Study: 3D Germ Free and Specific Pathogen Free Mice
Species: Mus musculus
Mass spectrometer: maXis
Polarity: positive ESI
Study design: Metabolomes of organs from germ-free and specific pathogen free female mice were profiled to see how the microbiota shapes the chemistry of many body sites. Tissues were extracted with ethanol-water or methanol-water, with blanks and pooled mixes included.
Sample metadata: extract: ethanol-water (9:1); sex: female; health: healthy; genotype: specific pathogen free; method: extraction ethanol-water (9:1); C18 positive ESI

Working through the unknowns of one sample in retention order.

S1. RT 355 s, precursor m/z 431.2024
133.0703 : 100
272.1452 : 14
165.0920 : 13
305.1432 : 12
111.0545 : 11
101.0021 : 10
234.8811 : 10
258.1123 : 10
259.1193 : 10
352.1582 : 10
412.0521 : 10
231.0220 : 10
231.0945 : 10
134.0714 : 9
By mass alone: 165.0920 C10H13O2+, 111.0545 C5H7N2O+. Formula: undetermined. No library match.

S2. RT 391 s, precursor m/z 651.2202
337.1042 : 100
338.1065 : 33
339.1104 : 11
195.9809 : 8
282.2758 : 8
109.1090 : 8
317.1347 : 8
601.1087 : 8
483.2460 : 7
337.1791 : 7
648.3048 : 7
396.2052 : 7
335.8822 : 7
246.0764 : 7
Best ion formula, uncertain: C36H36NaO10+.
Peak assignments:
- 317.1347 = C16H22NaO5+
- 337.1042 = C18H18NaO5+

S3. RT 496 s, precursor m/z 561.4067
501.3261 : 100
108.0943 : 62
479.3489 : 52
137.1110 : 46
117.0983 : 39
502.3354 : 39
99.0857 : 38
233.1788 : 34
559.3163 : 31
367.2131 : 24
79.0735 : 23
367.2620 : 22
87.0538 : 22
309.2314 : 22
Losses from the precursor: C3H9N to 502.3354. Formula: undetermined. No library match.

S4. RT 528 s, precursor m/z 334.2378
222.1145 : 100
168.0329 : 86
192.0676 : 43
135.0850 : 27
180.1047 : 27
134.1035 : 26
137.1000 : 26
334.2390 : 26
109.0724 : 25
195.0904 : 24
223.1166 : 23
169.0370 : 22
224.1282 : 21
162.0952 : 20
Best ion formula, uncertain: C20H32NO3+. Some main peaks are unassigned, so the spectrum may be mixed.

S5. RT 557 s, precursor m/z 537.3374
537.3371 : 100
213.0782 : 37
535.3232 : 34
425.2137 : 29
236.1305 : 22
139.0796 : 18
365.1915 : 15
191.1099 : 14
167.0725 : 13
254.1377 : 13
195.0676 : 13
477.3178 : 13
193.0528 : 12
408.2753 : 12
Best ion formula, uncertain: C28H50NaO8+. This spectrum alone may not be enough to confirm it.

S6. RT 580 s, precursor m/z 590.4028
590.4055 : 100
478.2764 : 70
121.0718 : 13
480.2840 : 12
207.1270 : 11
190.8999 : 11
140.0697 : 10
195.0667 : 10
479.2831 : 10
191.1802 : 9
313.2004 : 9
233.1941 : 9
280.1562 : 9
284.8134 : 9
Formula: undetermined. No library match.

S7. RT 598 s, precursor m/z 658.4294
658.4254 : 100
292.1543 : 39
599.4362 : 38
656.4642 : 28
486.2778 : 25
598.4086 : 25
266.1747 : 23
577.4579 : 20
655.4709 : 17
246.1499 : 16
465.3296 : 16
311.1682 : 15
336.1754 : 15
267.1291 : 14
Losses from the precursor: C2H4O2 to 598.4086. Formula: undetermined. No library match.

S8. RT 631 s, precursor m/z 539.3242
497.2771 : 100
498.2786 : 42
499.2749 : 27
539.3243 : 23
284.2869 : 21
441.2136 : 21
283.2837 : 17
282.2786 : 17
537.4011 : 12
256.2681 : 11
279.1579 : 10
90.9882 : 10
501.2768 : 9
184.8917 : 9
Losses from the precursor: C3H6 to 497.2771. Formula: undetermined. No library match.
